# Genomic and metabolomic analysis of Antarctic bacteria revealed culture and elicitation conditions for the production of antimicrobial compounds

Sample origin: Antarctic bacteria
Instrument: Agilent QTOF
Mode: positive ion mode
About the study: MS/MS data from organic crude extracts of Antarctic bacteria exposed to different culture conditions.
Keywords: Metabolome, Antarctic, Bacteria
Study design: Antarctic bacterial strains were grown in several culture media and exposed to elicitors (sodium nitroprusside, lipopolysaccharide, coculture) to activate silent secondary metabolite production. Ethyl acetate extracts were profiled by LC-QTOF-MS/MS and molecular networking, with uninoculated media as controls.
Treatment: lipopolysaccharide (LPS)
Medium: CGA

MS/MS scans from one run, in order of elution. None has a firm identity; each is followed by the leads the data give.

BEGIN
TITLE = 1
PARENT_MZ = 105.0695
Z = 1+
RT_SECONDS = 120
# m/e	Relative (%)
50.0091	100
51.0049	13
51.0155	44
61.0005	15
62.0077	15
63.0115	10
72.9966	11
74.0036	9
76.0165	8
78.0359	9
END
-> The ion is C8H9+. Some main peaks are unassigned, so the spectrum may be mixed.

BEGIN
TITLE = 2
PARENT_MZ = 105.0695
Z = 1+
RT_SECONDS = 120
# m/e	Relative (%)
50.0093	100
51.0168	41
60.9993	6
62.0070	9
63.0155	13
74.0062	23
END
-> The ion is C8H9+. Some main peaks are unassigned, so the spectrum may be mixed.

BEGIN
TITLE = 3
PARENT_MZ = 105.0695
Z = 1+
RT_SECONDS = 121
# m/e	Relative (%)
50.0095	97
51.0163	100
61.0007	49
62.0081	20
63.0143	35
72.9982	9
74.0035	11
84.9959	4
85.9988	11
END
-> The ion is C8H9+. Some main peaks are unassigned, so the spectrum may be mixed.

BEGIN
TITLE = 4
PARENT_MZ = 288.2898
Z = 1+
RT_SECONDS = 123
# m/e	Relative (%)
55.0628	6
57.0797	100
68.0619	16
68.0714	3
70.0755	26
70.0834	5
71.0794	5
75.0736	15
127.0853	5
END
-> The ion is C17H38NO2+. A better scan would help confirm this. Some main peaks are unassigned, so the spectrum may be mixed.

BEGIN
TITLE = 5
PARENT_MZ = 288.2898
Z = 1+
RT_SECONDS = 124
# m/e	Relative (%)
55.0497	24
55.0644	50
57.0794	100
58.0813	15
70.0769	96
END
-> The ion is C17H38NO2+. A better scan would help confirm this. Some main peaks are unassigned, so the spectrum may be mixed.

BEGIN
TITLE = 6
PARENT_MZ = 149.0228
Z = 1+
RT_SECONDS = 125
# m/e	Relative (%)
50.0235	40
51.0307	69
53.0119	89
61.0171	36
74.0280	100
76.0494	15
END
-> Tentative composition C8H5O3+. Some main peaks are unassigned, so the spectrum may be mixed.

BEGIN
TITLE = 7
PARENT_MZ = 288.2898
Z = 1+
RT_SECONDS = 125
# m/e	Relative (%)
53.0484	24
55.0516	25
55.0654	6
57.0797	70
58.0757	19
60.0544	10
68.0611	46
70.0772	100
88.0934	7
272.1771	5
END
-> Tentative composition C17H38NO2+. A better scan would help confirm this.

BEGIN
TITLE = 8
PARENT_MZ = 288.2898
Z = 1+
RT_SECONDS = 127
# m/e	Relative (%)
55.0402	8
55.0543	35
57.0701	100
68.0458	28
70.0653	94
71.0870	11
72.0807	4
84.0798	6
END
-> Tentative composition C17H38NO2+. Estimated probability 0.65.
Peak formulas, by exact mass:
55.0543 C4H7+
57.0701 C4H9+
70.0653 C4H8N+
84.0798 C5H10N+
Structure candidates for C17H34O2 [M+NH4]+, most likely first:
Isopropyl myristate, CCCCCCCCCCCCCC(=O)OC(C)C (9%)
Ethyl pentadecanoate, CCCCCCCCCCCCCCC(=O)OCC (3%)
something else (88%)

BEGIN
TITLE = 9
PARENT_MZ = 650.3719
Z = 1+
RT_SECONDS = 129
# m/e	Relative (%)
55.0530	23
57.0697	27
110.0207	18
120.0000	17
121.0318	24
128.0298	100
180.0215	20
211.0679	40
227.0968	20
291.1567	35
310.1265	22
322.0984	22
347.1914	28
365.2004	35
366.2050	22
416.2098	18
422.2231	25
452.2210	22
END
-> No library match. No formula scored well. By mass alone: 57.0697 C4H9+, 55.0530 C4H7+.

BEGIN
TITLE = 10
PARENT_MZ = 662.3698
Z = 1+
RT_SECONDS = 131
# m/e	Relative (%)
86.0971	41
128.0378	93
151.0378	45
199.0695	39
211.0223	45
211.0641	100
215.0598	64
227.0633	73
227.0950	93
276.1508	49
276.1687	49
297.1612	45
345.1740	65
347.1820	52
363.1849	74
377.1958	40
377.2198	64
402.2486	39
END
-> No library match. No formula scored well. By mass alone: 86.0971 C5H12N+. Possible markers: 86.0971 (leucine or isoleucine immonium).

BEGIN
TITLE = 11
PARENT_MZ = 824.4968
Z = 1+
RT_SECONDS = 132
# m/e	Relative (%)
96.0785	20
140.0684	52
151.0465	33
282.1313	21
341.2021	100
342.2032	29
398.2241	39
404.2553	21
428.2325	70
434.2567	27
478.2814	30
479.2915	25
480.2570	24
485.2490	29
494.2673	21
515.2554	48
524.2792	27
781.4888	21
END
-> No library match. No formula scored well. Neutral losses: HNCO to 781.4888.

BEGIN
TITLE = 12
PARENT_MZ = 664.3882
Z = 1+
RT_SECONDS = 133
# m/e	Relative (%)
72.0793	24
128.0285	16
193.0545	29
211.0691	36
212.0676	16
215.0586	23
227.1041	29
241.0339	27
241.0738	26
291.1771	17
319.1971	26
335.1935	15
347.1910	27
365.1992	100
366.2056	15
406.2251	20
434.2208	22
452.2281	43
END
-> Tentative composition C31H55N5NaO9+. This ion alone may not settle the call. Estimated probability 0.79.
Peak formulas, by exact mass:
72.0793 C4H10N+
366.2056 C21H29NNaO3+

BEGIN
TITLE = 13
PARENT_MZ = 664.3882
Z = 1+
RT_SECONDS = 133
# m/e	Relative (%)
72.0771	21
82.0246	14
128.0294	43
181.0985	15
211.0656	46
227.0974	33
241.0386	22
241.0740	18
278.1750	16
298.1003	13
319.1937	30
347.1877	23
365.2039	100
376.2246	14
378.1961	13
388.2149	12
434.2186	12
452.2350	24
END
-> Tentative composition C31H55N5NaO9+. This ion alone may not settle the call. Estimated probability 0.75.
Peak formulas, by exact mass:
211.0656 C4H11N4O6+
278.1750 C16H24NO3+
376.2246 C20H30N3O4+

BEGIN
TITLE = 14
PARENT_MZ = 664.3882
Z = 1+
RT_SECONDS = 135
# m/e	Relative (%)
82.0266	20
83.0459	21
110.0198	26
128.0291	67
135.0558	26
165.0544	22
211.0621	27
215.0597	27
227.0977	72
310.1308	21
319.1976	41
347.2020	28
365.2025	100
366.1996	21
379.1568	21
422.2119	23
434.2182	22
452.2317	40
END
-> Tentative composition C31H55N5NaO9+. This ion alone may not settle the call. Estimated probability 0.80.
Peak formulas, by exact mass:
82.0266 C2H5NNaO+
83.0459 C3H8NaO+
135.0558 C7H7N2O+
165.0544 C9H9O3+

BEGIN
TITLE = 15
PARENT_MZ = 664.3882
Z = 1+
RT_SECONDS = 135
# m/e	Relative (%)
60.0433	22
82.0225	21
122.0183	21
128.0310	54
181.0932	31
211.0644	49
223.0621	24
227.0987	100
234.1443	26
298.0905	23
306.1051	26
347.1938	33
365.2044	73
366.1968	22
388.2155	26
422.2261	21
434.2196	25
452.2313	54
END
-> Tentative composition C31H55N5NaO9+. This ion alone may not settle the call. Estimated probability 0.80.
Peak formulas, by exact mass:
60.0433 C2H6NO+
128.0310 C3H7NNaO3+

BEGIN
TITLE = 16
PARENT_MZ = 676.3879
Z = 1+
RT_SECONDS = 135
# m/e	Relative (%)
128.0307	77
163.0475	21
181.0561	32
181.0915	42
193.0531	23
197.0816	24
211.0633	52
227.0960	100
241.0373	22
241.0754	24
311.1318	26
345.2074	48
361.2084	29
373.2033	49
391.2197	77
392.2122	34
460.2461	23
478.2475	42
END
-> [M+Na]+ of C32H55N5O9; a weak lead is Stephensiolide E, CCCCCCC=CCCCC(=O)NC1C(=O)NC(CO)C(=O)NC(CO)C(=O)NC(C(C)C)C(=O)NC(C(C)C)C(=O)OC1C or something close to it. This ion alone may not settle the call. Estimated probability 0.50.
Peak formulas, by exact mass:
128.0307 C3H7NNaO3+
163.0475 C6H8N2NaO2+
181.0915 C4H13N4O4+
227.0960 C5H15N4O6+

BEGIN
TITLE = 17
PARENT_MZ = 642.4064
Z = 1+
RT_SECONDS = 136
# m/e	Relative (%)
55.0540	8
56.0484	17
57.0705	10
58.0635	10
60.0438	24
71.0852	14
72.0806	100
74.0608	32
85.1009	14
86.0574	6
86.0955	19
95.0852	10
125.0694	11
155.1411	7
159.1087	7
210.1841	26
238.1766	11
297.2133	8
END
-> Tentative composition C31H56N5O9+. Estimated probability 0.82.
Peak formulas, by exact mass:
55.0540 C4H7+
56.0484 C3H6N+
57.0705 C4H9+
58.0635 C3H8N+
60.0438 C2H6NO+
71.0852 C5H11+
72.0806 C4H10N+
74.0608 C3H8NO+
85.1009 C6H13+
86.0955 C5H12N+
95.0852 C7H11+
210.1841 C13H24NO+
238.1766 C9H24N3O4+

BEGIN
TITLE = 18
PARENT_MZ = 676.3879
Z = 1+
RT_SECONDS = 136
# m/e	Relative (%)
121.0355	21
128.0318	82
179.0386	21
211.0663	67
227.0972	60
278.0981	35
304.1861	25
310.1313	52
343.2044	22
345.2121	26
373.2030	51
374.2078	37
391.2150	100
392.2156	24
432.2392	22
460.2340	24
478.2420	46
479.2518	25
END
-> Ion C32H55N5NaO9+, likely [M+Na]+ of C32H55N5O9; structure open. This ion alone may not settle the call. Estimated probability 0.72.
Peak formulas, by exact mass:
128.0318 C3H7NNaO3+
374.2078 C20H28N3O4+
479.2518 C23H35N4O7+

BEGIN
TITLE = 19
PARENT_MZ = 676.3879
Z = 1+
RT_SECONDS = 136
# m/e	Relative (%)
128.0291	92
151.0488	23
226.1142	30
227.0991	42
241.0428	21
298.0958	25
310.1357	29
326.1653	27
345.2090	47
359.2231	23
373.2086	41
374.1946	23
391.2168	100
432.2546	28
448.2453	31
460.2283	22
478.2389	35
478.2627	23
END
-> Ion C32H55N5NaO9+, likely [M+Na]+ of C32H55N5O9; structure open. This ion alone may not settle the call. Estimated probability 0.74.
Peak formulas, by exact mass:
448.2453 C23H34N3O6+

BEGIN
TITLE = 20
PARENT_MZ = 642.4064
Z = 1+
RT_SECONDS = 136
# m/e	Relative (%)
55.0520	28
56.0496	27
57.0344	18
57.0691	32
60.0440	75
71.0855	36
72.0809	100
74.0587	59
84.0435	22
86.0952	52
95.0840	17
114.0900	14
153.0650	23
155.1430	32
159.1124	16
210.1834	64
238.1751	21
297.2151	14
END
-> Tentative composition C31H56N5O9+. Estimated probability 0.82.
Peak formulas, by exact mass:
56.0496 C3H6N+
57.0344 C3H5O+
57.0691 C4H9+
60.0440 C2H6NO+
71.0855 C5H11+
72.0809 C4H10N+
84.0435 C4H6NO+
86.0952 C5H12N+
95.0840 C7H11+
114.0900 C6H12NO+
153.0650 C7H9N2O2+
155.1430 C10H19O+
159.1124 C7H15N2O2+
210.1834 C13H24NO+
238.1751 C9H24N3O4+

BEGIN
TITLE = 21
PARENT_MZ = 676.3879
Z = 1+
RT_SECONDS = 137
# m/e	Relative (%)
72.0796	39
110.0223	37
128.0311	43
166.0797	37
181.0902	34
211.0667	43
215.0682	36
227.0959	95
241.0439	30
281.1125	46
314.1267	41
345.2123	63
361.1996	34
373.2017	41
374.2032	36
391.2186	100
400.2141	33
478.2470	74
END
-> Tentative composition C32H55N5NaO9+. This ion alone may not settle the call. Estimated probability 0.72.
Peak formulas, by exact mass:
72.0796 C4H10N+
128.0311 C3H7NNaO3+
227.0959 C5H15N4O6+

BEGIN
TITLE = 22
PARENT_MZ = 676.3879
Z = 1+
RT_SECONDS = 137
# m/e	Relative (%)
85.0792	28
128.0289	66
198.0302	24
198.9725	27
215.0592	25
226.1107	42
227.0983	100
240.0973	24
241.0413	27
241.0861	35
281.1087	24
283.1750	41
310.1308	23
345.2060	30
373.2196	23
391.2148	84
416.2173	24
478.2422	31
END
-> Tentative composition C32H55N5NaO9+. This ion alone may not settle the call. Estimated probability 0.68.
Peak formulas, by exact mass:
241.0861 C15H13O3+

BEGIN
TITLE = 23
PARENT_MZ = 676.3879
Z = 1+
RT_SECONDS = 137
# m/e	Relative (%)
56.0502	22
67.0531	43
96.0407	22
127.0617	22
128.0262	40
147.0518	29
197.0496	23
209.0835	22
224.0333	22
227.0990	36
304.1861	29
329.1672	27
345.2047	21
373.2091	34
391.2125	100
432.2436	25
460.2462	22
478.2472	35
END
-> Ion C32H55N5NaO9+, likely [M+Na]+ of C32H55N5O9; structure open. This ion alone may not settle the call. Estimated probability 0.73.
Peak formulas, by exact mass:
56.0502 C3H6N+
96.0407 C3H7NNaO+
127.0617 C4H7N4O+

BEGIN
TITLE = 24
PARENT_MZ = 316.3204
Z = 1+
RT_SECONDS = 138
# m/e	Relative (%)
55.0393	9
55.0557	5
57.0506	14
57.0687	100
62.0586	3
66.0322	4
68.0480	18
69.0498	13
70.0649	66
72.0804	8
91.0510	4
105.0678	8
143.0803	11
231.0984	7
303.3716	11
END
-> [M+H]+ of C19H41NO2; a weak lead is 2-[2-hydroxyethyl(pentadecyl)amino]ethanol, CCCCCCCCCCCCCCCN(CCO)CCO or something close to it. Estimated probability 0.53.
Peak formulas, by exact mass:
55.0557 C4H7+
57.0687 C4H9+
68.0480 C4H6N+
70.0649 C4H8N+
72.0804 C4H10N+
Structure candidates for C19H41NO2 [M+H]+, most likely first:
2-[2-hydroxyethyl(pentadecyl)amino]ethanol, CCCCCCCCCCCCCCCN(CCO)CCO (53%)
something else (47%)

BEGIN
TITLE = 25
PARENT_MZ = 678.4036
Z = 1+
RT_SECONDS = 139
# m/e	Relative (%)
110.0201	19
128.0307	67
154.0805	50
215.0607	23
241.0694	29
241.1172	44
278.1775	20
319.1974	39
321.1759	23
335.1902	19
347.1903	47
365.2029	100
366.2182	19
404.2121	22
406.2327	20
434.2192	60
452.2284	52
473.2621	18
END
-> Ion C32H57N5NaO9+, likely [M+Na]+ of C32H57N5O9; structure open. This ion alone may not settle the call. Estimated probability 0.87.
Peak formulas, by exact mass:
110.0201 C3H5NNaO2+
128.0307 C3H7NNaO3+
154.0805 C3H12N3O4+
